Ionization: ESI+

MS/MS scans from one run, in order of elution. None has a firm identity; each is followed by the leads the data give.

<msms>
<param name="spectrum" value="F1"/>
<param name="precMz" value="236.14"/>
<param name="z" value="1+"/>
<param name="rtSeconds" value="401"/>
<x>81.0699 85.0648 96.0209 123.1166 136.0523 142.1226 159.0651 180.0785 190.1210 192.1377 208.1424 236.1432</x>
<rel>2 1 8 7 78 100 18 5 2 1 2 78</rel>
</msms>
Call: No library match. No formula scored well. Low-mass fragments fit 142.1226 C8H16NO+, 123.1166 C9H15+.

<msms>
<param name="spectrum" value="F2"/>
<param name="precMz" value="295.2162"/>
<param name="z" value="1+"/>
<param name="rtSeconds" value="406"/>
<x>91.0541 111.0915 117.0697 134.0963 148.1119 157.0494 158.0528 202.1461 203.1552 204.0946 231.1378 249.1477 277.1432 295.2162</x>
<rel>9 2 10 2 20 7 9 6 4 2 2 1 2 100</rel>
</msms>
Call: Possibly a dimer of the ion at 148.1119. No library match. No formula scored well. Low-mass fragments fit 148.1119 C10H14N+, 134.0963 C9H12N+, 117.0697 C9H9+, 111.0915 C6H11N2+, 91.0541 C7H7+. Possible markers: 91.0541 (benzyl or tropylium).

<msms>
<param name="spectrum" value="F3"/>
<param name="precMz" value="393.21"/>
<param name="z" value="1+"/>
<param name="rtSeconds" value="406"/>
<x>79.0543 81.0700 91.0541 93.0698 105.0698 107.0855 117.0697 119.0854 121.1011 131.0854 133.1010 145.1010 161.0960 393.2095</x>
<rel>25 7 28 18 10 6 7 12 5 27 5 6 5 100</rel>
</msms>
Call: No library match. No formula scored well. Low-mass fragments fit 131.0854 C10H11+, 121.1011 C9H13+, 119.0854 C9H11+, 117.0697 C9H9+, 107.0855 C8H11+, 105.0698 C8H9+, 93.0698 C7H9+, 91.0541 C7H7+, 81.0700 C6H9+, 79.0543 C6H7+. Possible markers: 91.0541 (benzyl or tropylium).

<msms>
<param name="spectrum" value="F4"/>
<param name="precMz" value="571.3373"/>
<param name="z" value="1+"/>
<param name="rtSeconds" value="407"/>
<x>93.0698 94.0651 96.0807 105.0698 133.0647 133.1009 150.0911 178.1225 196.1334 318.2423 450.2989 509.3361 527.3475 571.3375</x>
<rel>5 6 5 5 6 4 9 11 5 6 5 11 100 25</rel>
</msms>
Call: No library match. No formula scored well. Low-mass fragments fit 150.0911 C9H12NO+, 105.0698 C8H9+, 96.0807 C6H10N+, 94.0651 C6H8N+.

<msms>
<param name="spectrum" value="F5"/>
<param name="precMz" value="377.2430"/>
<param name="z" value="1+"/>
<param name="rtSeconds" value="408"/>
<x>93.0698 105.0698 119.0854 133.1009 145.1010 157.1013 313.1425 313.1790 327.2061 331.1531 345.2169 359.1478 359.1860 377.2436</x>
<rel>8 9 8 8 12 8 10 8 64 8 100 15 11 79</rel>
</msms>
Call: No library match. No formula scored well. Low-mass fragments fit 157.1013 C12H13+, 119.0854 C9H11+, 105.0698 C8H9+, 93.0698 C7H9+.

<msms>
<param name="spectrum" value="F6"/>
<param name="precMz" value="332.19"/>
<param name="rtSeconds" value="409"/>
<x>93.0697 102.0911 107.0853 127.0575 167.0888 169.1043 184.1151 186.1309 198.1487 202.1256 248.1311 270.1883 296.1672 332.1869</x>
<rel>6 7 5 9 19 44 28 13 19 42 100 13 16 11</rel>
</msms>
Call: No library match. No formula scored well. Low-mass fragments fit 107.0853 C8H11+, 102.0911 C5H12NO+, 93.0697 C7H9+.

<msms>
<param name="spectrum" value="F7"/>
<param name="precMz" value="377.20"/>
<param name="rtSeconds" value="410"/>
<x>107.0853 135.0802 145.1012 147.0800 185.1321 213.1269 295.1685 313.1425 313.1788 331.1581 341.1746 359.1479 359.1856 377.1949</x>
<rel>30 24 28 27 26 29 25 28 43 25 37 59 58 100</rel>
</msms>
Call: Reads as calcium adduct ion (CaC17H36NO3Cl+).

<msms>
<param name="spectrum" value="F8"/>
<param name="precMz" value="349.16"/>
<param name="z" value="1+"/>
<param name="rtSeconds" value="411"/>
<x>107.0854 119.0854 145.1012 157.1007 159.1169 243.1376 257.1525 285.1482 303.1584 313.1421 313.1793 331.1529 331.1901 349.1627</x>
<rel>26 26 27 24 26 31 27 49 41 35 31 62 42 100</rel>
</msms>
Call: Reads as calcium adduct ion (CaC14H31NO4S+).
